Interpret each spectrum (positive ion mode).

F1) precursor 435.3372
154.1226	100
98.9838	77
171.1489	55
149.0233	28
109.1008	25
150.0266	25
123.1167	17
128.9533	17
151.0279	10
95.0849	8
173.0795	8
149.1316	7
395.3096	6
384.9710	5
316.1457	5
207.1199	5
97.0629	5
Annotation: Fragments with one fitting formula: 171.1489 C9H19N2O+, 154.1226 C9H16NO+, 123.1167 C9H15+, 109.1008 C8H13+, 95.0849 C7H11+. tR 2473 s.

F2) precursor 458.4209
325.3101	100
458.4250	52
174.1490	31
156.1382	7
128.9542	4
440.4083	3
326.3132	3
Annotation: Ranked ion formulas (unconfirmed): C27H56NO4+ (70% of fragment height). The first would be C27H55NO4 as [M+H]+. If C27H56NO4+: assigned ions: 325.3101 C21H41O2+, 174.1490 C9H20NO2+, 156.1382 C9H18NO+. tR 2442 s.

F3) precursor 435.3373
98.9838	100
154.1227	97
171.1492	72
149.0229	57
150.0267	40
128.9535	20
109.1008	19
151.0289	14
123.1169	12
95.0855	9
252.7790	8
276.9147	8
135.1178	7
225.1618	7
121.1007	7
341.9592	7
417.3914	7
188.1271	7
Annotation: Fragments with one fitting formula: 171.1492 C9H19N2O+, 154.1227 C9H16NO+, 123.1169 C9H15+, 121.1007 C9H13+, 109.1008 C8H13+, 95.0855 C7H11+. tR 2534 s.

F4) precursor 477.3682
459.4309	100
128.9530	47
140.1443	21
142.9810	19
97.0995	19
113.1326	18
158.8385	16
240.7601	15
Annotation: Best ion formula, uncertain: C28H49N2O4+. A better scan would help confirm this. tR 2524 s.

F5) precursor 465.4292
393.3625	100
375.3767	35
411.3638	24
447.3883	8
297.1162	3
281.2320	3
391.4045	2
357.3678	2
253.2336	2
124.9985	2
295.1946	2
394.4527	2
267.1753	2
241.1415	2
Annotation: Best ion formula, uncertain: C30H57O3+. This ion alone may not settle the call. Some main peaks are unassigned, so the spectrum may be mixed. tR 2683 s.

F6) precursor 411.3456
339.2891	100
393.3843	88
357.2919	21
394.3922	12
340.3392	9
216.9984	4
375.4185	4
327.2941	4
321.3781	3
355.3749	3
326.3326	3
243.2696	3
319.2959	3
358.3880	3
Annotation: Best ion formula, uncertain: C25H47O4+. A better scan would help confirm this. Some main peaks are unassigned, so the spectrum may be mixed. tR 2615 s.

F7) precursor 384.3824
323.3304	100	C22H43O+
366.3719	19	C24H48NO+
384.3855	12	C24H50NO2+ (precursor)
103.0748	8	C5H11O2+
128.9535	5
272.2927	3
155.1165	3
170.1416	3
380.2945	3
362.0194	3
214.0745	3
277.8264	3
238.8200	3
223.9272	3
192.8027	2
Annotation: Best ion formula, uncertain: C24H50NO2+. A better scan would help confirm this. (p = 0.81). tR 2405 s.

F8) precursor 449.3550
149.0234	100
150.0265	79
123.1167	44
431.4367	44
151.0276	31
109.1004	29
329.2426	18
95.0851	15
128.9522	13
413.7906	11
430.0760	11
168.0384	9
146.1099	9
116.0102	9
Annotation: Fragments with one fitting formula: 123.1167 C9H15+, 95.0851 C7H11+. tR 2655 s.

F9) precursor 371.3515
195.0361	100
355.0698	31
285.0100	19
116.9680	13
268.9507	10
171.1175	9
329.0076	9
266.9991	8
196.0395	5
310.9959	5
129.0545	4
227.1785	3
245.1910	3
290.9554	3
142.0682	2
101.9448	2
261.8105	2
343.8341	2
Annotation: Best ion formula, uncertain: C23H47O3+. This ion alone may not settle the call. Some main peaks are unassigned, so the spectrum may be mixed. tR 2717 s.

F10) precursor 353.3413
285.2790	100	C18H37O2+
128.9534	35
97.1009	26	C7H13+
95.0846	23	C7H11+
336.3358	20
111.1170	19	C8H15+
109.1012	17	C8H13+
123.1172	15	C9H15+
149.1331	14	C11H17+
318.3206	12
155.8566	11
325.3657	10
125.1323	10	C9H17+
141.1069	9
183.0947	9
Annotation: Ion C23H45O2+, likely [M+H]+ of C23H44O2; structure open. (p = 0.86). tR 2609 s.

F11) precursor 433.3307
149.0233	100	C8H5O3+
98.9839	26
210.9502	6
208.9529	3
95.0852	2
Annotation: Best ion formula, uncertain: C27H45O4+. (p = 0.58). tR 2721 s.
Ranked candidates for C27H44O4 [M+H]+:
  0.16 2-O-decyl 1-O-nonyl benzene-1,2-dicarboxylate, CCCCCCCCCCOC(=O)c1ccccc1C(=O)OCCCCCCCCC
  0.84 other

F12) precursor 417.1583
417.1584	100	C19H31O6P2+ (precursor)
229.0024	72	C5H11O6P2+
147.1168	65	C11H15+
361.0959	21	C15H23O6P2+
223.0517	16	C11H12O3P+
215.1427	12	C15H19O+
305.0333	8	C11H15O6P2+
161.1325	7	C12H17+
147.0197	6	C5H8O3P+
279.1145	6	C15H20O3P+
128.9532	6
165.0318	4
109.1007	3	C8H13+
189.1633	3
91.0539	3
159.0807	3
193.0447	3
409.1716	2
Annotation: Tentatively CC(C)(C)c1ccc(OP2OCC3(COP(O)OC3)CO2)c(C(C)(C)C)c1 or a related isomer (C19H30O6P2, [M+H]+). (p = 0.51). tR 2656 s.
Ranked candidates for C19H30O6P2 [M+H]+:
  0.34 CC(C)(C)c1ccc(OP2OCC3(COP(O)OC3)CO2)c(C(C)(C)C)c1
  0.66 other

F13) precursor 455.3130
455.3113	100	C27H44NaO4+ (precursor)
315.1565	19	C17H24NaO4+
329.1721	12	C18H26NaO4+
128.9531	5
171.0046	4
189.0150	2	C8H6NaO4+
174.9094	1
123.1188	1
428.6543	1
224.2791	1
Annotation: Ion C27H44NaO4+, likely [M+Na]+ of C27H44O4; structure open. Likely class: Benzene and substituted derivatives. (p = 0.81). tR 2423 s.
Ranked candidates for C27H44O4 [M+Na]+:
  0.45 2-O-decyl 1-O-nonyl benzene-1,2-dicarboxylate, CCCCCCCCCCOC(=O)c1ccccc1C(=O)OCCCCCCCCC
  0.08 CC(C)CCCCCCCOC(=O)c1ccccc1C(=O)OCCCCCCC(C)C
  0.05 2-O-(8-methylnonyl) 1-O-nonyl benzene-1,2-dicarboxylate, CCCCCCCCCOC(=O)c1ccccc1C(=O)OCCCCCCCC(C)C
  0.03 1-O-decyl 2-O-(7-methyloctyl) benzene-1,2-dicarboxylate, CCCCCCCCCCOC(=O)c1ccccc1C(=O)OCCCCCCC(C)C
  0.39 other

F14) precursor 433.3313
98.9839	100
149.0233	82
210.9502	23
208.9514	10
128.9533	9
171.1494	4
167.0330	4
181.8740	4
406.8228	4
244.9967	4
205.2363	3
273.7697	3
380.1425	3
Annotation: Best ion formula, uncertain: C27H45O4+. tR 2401 s.

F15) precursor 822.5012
822.5024	100	C48H69N3NaO7+ (precursor)
586.3248	33	C33H45N3NaO5+
368.1580	23	C18H23N3NaO4+
386.1689	15	C18H25N3NaO5+
604.3359	14
219.1744	13	C15H23O+
766.4398	6	C44H61N3NaO7+
164.0068	6	C4H3N3NaO3+
325.1526	6	C17H22N2NaO3+
601.3477	5
382.1743	5	C19H25N3NaO4+
765.4335	3
370.1741	3	C18H25N3NaO4+
241.1560	3	C15H22NaO+
282.1463	3	C16H21NNaO2+
245.1517	3	C14H22NaO2+
270.1831	2	C16H25NNaO+
588.3393	2	C33H47N3NaO5+
Annotation: Ion C48H69N3NaO7+, likely [M+Na]+ of C48H69N3O7; structure open. (p = 0.89). tR 2531 s.
Ranked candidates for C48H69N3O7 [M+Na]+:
  0.07 CC(C)(C)c1cc(Cn2c(=O)n(Cc3cc(C(C)(C)C)c(O)c(C(C)(C)C)c3)c(=O)n(Cc3cc(C(C)(C)C)c(O)c(C(C)(C)CO)c3)c2=O)cc(C(C)(C)C)c1O (in silico)
  0.04 CC(C)(C)c1cc(Cn2c(=O)n(Cc3cc(C(C)(C)C)c(O)c(C(C)(C)C)c3)c(=O)n(C(O)c3cc(C(C)(C)C)c(O)c(C(C)(C)C)c3)c2=O)cc(C(C)(C)C)c1O (in silico)
  0.04 CC(C)(C)c1cc(Cn2c(=O)n(Cc3cc(C(C)(C)C)c(O)c(C(C)(C)C)c3)c(=O)n(Cc3cc(C(C)(C)C)c(O)c(C(C)(C)C)c3O)c2=O)cc(C(C)(C)C)c1O (in silico)
  0.85 other

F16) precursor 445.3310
149.0232	100	C8H5O3+
341.0173	28
359.0266	25
389.2258	25
97.1010	12	C7H13+
149.0448	12
139.1481	10	C10H19+
128.9542	8
177.0927	7
315.0584	7
210.8375	6
179.0945	6
339.2521	6	C20H35O4+
Annotation: Best ion formula, uncertain: C28H45O4+. A better scan would help confirm this. (p = 0.70). tR 2663 s.

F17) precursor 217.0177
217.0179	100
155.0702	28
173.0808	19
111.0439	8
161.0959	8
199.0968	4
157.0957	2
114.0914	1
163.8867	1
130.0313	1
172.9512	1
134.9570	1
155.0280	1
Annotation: Fragments with one fitting formula: 111.0439 C6H7O2+. tR 2562 s.

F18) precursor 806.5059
370.1736	100	C18H25N3NaO4+
806.5082	88	C48H69N3NaO6+ (precursor)
152.0068	59	C3H3N3NaO3+
219.1744	53	C15H23O+
241.1565	43	C15H22NaO+
588.3408	36
371.1770	3
589.3430	2
Annotation: [M+Na]+ of C48H69N3O6; best candidate, uncertain: Irganox 3114, CC(C)(C)c1cc(Cn2c(=O)n(Cc3cc(C(C)(C)C)c(O)c(C(C)(C)C)c3)c(=O)n(Cc3cc(C(C)(C)C)c(O)c(C(C)(C)C)c3)c2=O)cc(C(C)(C)C)c1O. Likely class: Benzene and substituted derivatives. (p = 0.51). tR 2724 s.
Ranked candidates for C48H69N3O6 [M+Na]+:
  0.51 Irganox 3114, CC(C)(C)c1cc(Cn2c(=O)n(Cc3cc(C(C)(C)C)c(O)c(C(C)(C)C)c3)c(=O)n(Cc3cc(C(C)(C)C)c(O)c(C(C)(C)C)c3)c2=O)cc(C(C)(C)C)c1O
  0.49 other

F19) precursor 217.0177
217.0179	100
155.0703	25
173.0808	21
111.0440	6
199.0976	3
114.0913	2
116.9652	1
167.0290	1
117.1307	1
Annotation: Fragments with one fitting formula: 111.0440 C6H7O2+. tR 2623 s.

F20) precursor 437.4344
109.1010	100	C8H13+
97.1009	72	C7H13+
123.1168	62	C9H15+
151.1481	56	C11H19+
111.1166	54	C8H15+
95.0852	48	C7H11+
325.2353	44
137.1326	43	C10H17+
125.1326	29	C9H17+
337.3475	24	C23H45O+
324.2330	22
191.1793	20	C14H23+
128.9535	20
149.1324	17	C11H17+
98.9840	16
239.2384	15
365.3419	15	C24H45O2+
165.1639	14	C12H21+
Annotation: Ion C29H57O2+, likely [M+H]+ of C29H56O2; structure open. (p = 0.72). tR 2345 s.

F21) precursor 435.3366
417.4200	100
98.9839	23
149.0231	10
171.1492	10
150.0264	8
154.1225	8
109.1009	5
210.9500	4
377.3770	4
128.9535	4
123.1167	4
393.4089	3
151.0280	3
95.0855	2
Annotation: Fragments with one fitting formula: 171.1492 C9H19N2O+, 154.1225 C9H16NO+. tR 2594 s.

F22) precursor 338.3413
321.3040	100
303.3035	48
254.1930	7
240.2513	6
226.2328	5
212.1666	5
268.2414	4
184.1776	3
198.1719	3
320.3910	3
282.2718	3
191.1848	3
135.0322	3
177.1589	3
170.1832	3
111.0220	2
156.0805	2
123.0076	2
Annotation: Best ion formula, uncertain: C22H44NO+. tR 2376 s.

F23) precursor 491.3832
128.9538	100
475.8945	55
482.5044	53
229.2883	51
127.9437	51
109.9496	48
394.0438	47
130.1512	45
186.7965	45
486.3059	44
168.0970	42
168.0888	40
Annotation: Best ion formula, uncertain: C29H51N2O4+. A better scan would help confirm this. tR 2432 s.

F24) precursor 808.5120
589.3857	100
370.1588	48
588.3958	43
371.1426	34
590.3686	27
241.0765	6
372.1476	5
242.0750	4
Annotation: Best ion formula, uncertain: C48H69N3NaO6+. What was isolated is the M+2 isotope of that ion. (p = 0.53). tR 2730 s.

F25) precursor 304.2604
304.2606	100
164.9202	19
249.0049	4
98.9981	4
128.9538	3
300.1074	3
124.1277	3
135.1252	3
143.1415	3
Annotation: Ion formula C18H35NNaO+; adduct and structure open. This ion alone may not settle the call. tR 2492 s.

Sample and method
Organism or sample type: Homo sapiens
Mass spectrometer: LTQ Orbitrap Velos
Method: lipidomics, positive mode
Time: 18 hours
Material: Calu-3 2B4 cells
Treatment: MERS-CoV delta35 mutant infection
Project: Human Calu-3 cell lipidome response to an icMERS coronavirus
